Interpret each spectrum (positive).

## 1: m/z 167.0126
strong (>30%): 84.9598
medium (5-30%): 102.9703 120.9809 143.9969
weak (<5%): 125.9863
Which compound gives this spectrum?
Likely inorganic or metal-containing ion. Confidence 0.80. It comes off at 4.9 min.

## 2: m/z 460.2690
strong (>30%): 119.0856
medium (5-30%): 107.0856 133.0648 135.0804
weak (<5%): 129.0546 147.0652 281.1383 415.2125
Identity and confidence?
Tentatively N=C(N)c1ccc(OCCCC2CCN(CCCOc3ccc(C(=N)N)cc3)CC2)cc1 (C25H35N5O2, [M+Na]+). This scan alone may not settle the call. Confidence 0.61. It comes off at 4.6 min.
Peak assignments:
- 135.0804 C9H11O+
- 133.0648 C9H9O+
- 119.0856 C9H11+
- 107.0856 C8H11+
Candidates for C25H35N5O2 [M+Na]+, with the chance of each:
- N=C(N)c1ccc(OCCCC2CCN(CCCOc3ccc(C(=N)N)cc3)CC2)cc1, p=61%
- other, p=39%

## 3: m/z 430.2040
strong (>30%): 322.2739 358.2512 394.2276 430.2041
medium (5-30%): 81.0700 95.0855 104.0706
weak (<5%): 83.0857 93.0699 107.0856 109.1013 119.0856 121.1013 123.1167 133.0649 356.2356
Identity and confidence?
Mass differences fit HCl to 394.2276. Small ions: 109.1013 C8H13+, 104.0706 C4H10NO2+, 95.0855 C7H11+, 81.0700 C6H9+. It comes off at 4.7 min.

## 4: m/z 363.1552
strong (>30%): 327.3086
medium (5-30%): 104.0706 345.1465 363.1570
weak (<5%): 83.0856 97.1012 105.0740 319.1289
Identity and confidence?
Ion formula probably C20H25ClNO3+. What was isolated is the M+1 isotope of that ion. It comes off at 5.1 min.

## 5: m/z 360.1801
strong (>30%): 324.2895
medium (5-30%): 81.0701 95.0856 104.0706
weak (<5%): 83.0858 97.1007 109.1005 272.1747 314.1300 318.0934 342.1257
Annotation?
Ion formula probably C20H26NO5+. This scan alone may not settle the call. It comes off at 4.7 min.

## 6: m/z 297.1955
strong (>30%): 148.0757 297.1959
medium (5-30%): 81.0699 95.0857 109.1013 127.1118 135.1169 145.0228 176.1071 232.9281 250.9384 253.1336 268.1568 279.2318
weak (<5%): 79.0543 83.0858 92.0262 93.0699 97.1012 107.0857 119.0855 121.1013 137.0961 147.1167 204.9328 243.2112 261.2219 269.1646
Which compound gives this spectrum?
C19H25N2O+; most likely C19H24N2O as [M+H]+. No structure assigned. Likely class: Benzene and substituted derivatives. Confidence 0.86. It comes off at 4.6 min.
Peak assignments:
- 297.1959 C19H25N2O+ (precursor)
- 269.1646 C17H21N2O+ (loss of C2H4)
- 268.1568 C17H20N2O+•
- 253.1336 C16H17N2O+ (loss of C3H8)
- 176.1071 C11H14NO+ (loss of C8H11N)
- 148.0757 C9H10NO+ (loss of C10H15N)
- 147.1167 C11H15+ (loss of C8H10N2O)
- 137.0961 C9H13O+ (loss of C10H12N2)
- 135.1169 C10H15+ (loss of C9H10N2O)
- 127.1118 C8H15O+ (loss of C11H10N2)
- 121.1013 C9H13+ (loss of C10H12N2O)
- 119.0855 C9H11+ (loss of C10H14N2O)
- 109.1013 C8H13+ (loss of C11H12N2O)
- 107.0857 C8H11+ (loss of C11H14N2O)
- 97.1012 C7H13+
- 95.0857 C7H11+
- 93.0699 C7H9+
- 83.0858 C6H11+
- 81.0699 C6H9+
- 79.0543 C6H7+
Candidates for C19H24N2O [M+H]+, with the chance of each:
- [4-(diethylamino)phenyl]-[4-(ethylamino)phenyl]methanone, CCNc1ccc(C(=O)c2ccc(N(CC)CC)cc2)cc1, p=11%
- [4-(diethylamino)phenyl]-[4-(dimethylamino)phenyl]methanone, CCN(CC)c1ccc(C(=O)c2ccc(N(C)C)cc2)cc1, p=7%
- other, p=82%

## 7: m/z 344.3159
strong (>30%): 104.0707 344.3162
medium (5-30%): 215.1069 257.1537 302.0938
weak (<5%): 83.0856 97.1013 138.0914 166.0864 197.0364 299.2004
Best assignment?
Ion formula probably C20H42NO3+. It comes off at 4.9 min.

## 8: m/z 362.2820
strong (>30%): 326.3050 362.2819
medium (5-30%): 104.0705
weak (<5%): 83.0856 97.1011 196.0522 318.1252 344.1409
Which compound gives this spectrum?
Ion formula probably C21H41KNO+. Another ion of the same compound would help confirm this. Some main peaks are unassigned, so the spectrum may be mixed. It comes off at 5.0 min.

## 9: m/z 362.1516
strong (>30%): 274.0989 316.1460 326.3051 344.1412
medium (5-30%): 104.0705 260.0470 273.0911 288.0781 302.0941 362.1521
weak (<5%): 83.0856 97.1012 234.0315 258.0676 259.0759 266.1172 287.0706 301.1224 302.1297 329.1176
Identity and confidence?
C20H25ClNO3+; most likely C20H24ClNO3 as [M+H]+. No structure assigned. Confidence 0.94. It comes off at 4.9 min.
Peak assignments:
- 362.1521 C20H25ClNO3+ (precursor)
- 344.1412 C20H23ClNO2+ (loss of H2O)
- 316.1460 C19H23ClNO+ (loss of CH2O2)
- 302.0941 C17H17ClNO2+ (loss of C3H8O)
- 288.0781 C16H15ClNO2+ (loss of C4H10O)
- 274.0989 C16H17ClNO+ (loss of C4H8O2)
- 273.0911 C16H16ClNO+•
- 260.0470 C14H11ClNO2+ (loss of C6H14O)
- 104.0705 C4H10NO2+

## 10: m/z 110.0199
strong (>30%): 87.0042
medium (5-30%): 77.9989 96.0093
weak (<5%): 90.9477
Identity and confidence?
Likely magnesium adduct ion: MgC2H4N3O+. Confidence 0.92. It comes off at 5.0 min.

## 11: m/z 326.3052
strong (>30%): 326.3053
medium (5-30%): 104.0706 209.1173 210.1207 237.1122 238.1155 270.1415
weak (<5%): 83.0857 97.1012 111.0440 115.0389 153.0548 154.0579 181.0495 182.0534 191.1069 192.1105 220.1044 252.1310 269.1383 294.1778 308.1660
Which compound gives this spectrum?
Ion formula probably C20H40NO2+. It comes off at 4.9 min.

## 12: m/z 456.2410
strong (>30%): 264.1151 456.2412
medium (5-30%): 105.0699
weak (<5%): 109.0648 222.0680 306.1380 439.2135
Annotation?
Small ions: 105.0699 C8H9+. Tentative formulas, best first: C26H35ClN3O2+ 0.37. It comes off at 5.1 min.

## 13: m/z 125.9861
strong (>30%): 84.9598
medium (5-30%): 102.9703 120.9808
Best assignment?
Likely calcium adduct ion: CaC3H4NO2+. Confidence 0.65. It comes off at 4.7 min.

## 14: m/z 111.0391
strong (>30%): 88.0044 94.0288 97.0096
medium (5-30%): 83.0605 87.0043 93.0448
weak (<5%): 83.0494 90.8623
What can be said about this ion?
Not annotated. It comes off at 5.0 min.

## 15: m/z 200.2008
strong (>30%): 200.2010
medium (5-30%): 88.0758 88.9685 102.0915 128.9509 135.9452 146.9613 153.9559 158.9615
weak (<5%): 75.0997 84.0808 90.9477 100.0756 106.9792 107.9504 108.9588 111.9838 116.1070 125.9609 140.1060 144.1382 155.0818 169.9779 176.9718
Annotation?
Composition C12H26NO+; not identified further. It comes off at 4.8 min.

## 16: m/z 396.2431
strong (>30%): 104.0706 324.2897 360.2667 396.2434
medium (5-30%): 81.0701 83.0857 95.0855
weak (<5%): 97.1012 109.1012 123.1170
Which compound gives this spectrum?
Mass differences fit HCl to 360.2667. Small ions: 104.0706 C4H10NO2+, 95.0855 C7H11+, 83.0857 C6H11+, 81.0701 C6H9+. It comes off at 4.9 min.

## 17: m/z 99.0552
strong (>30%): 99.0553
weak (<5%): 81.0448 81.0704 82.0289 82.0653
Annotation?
C4H7N2O+; most likely C4H6N2O as [M+H]+. No structure assigned. Confidence 0.85. It comes off at 5.0 min.
Peak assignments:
- 99.0553 C4H7N2O+ (precursor)
- 82.0289 C4H4NO+ (loss of NH3)
- 81.0448 C4H5N2+ (loss of H2O)

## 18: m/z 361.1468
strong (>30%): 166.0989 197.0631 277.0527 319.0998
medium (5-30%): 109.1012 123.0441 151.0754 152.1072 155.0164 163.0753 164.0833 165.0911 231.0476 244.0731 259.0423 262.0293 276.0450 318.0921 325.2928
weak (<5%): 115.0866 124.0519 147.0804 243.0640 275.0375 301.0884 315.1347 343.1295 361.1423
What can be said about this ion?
Mass differences fit C3H6 to 319.0998. Tentative formulas, best first: C20H25O4S+ 0.85. Under C20H25O4S+: fragments: 319.0998 C17H19O4S+, 277.0527 C14H13O4S+, 275.0375 C14H11O4S+, 259.0423 C14H11O3S+, 231.0476 C13H11O2S+, 197.0631 C10H13O2S+, 165.0911 C10H13O2+, 163.0753 C10H11O2+, 155.0164 C7H7O2S+, 151.0754 C9H11O2+, 147.0804 C10H11O+, 123.0441 C7H7O2+, 109.1012 C8H13+. It comes off at 4.8 min.

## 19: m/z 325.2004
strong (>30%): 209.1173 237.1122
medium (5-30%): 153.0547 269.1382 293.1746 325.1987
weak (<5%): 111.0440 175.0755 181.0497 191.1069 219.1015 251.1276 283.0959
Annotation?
C18H29O5+; most likely C18H28O5 as [M+H]+. No structure assigned. Confidence 0.84. It comes off at 4.9 min.
Peak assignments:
- 325.1987 C18H29O5+ (precursor)
- 293.1746 C17H25O4+ (loss of CH4O)
- 269.1382 C14H21O5+ (loss of C4H8)
- 237.1122 C13H17O4+ (loss of C5H12O)
- 209.1173 C12H17O3+ (loss of C6H12O2)
- 181.0497 C9H9O4+ (loss of C9H20O)
- 153.0547 C8H9O3+ (loss of C10H20O2)

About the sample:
Species: Homo sapiens
Instrument: Q Exactive
Sample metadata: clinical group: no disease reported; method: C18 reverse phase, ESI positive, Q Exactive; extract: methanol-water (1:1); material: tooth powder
Data set: phase2 1000 teeth
Keywords: Teeth, Stains
